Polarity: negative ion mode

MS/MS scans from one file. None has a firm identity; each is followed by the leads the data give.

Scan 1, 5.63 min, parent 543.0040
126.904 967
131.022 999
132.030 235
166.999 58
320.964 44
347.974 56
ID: The ion is C18H13BrN10O4P-.

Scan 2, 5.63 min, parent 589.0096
126.904 768 BrO3-
131.022 999
132.030 194 C4H6NO4-
166.999 107
320.964 47 C10H11BrClN2O3-
347.974 116 C10H21Br2ClN-
383.950 116
ID: Best ion formula, uncertain: C23H28Br2ClN2O4-. Class: Purine nucleosides.

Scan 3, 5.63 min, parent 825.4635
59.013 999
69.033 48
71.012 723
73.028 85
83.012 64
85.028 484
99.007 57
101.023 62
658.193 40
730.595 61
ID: The ion is C43H69O15-.
